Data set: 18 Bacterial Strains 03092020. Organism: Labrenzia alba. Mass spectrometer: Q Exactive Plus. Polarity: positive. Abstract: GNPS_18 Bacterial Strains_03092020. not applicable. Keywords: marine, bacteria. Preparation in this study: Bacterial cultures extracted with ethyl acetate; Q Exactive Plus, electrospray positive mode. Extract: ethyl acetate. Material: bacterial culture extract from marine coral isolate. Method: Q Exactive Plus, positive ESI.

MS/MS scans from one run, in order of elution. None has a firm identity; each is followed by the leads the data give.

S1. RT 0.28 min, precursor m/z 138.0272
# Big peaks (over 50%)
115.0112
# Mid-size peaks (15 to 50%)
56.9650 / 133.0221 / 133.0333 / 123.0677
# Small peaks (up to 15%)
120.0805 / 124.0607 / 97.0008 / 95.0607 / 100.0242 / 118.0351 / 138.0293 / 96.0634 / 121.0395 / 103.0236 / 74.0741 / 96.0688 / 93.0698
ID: No formula scored well. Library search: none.

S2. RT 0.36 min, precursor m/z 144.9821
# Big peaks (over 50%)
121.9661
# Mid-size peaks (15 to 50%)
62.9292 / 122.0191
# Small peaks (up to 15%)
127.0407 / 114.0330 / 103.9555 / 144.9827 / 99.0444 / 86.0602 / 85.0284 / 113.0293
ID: Likely inorganic or metal-containing ion. Estimated probability 0.80.

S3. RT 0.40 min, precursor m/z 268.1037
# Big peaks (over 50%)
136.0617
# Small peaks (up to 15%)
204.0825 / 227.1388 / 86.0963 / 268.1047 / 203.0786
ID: Best ion formula, uncertain: C10H14N5O4+. Estimated probability 0.83.
Peak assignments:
- m/z 136.0617 C5H6N5+
- m/z 268.1047 C10H14N5O4+ (precursor)
Candidates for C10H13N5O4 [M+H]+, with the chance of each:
- 2-(hydroxymethyl)-5-(2-imino-1H-purin-9-yl)oxolane-3,4-diol, N=c1nc2c(c[nH]1)ncn2C1OC(CO)C(O)C1O (9%)
- Adenosine, Nc1ncnc2c1ncn2C1OC(CO)C(O)C1O (6%)
- 2-(6-aminopurin-9-yl)oxane-3,4,5-triol, Nc1ncnc2c1ncn2C1OCC(O)C(O)C1O (4%)
- none of these (81%)
